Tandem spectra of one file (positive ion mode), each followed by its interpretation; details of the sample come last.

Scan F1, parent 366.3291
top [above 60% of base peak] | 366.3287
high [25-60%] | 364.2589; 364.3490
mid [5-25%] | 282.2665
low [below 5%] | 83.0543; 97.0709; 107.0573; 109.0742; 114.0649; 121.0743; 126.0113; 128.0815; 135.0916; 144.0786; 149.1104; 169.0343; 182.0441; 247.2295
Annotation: By mass alone: 135.0916 C8H11N2+, 128.0815 C5H10N3O+. No confident formula. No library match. Retention 346 s.

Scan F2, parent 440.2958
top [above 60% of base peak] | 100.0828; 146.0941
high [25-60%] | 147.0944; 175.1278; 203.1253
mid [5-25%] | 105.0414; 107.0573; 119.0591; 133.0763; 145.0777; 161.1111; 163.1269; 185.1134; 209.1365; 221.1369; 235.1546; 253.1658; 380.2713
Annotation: By mass alone: 133.0763 C8H9N2+. No confident formula. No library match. Retention 64 s.

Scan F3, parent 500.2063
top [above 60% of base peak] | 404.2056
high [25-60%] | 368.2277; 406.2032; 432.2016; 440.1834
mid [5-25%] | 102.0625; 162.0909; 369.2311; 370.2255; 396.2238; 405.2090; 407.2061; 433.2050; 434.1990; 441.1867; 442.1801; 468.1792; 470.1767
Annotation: Losses from the precursor: CH4O to 468.1792, C2H4O2 to 440.1834. No confident formula. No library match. Retention 251 s.

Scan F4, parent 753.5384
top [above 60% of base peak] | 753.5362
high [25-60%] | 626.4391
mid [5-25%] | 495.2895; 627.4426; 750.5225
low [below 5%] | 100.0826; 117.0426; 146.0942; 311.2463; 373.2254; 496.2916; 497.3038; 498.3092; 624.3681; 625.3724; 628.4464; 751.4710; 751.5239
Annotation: A weak lead: PS 32:0, C38H74NO10P, [M+NH4]+. Retention 398 s.

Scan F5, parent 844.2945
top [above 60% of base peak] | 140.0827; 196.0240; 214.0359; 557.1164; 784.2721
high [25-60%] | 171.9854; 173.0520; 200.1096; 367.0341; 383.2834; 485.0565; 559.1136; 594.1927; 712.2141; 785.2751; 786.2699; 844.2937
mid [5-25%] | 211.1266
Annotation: Losses from the precursor: C2H4O2 to 784.2721. No confident formula. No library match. Retention 150 s.

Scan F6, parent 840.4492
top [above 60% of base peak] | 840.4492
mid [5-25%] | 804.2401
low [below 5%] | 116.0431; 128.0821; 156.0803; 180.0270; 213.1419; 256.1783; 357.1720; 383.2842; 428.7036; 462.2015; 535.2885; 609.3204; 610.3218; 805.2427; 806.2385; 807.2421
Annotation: By mass alone: 156.0803 C11H10N+, 128.0821 C5H10N3O+. No confident formula. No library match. Retention 172 s.

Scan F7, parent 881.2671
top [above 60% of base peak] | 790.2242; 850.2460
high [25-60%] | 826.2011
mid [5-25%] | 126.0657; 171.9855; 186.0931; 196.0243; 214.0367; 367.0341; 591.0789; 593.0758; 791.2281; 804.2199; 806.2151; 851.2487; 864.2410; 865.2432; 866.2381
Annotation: Losses from the precursor: NH3 to 864.2410. By mass alone: 126.0657 C5H8N3O+. No confident formula. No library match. Retention 133 s.

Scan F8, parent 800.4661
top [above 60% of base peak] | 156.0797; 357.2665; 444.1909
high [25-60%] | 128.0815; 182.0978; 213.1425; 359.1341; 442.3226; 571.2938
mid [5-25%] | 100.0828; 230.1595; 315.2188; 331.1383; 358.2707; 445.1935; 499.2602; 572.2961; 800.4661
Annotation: By mass alone: 128.0815 C5H10N3O+. No confident formula. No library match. Retention 147 s.

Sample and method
Sample origin: Moorena bouillonii
Mass spectrometer: impact HD
Run details: setting: Guam; shrimp association: shrimp; material: cyanobacterial biomass; latitude and longitude as deposited: 13.65 N, 144.85 E; extract: dichloromethane-methanol (2:1)
Study: Moorena bouillonii extracts
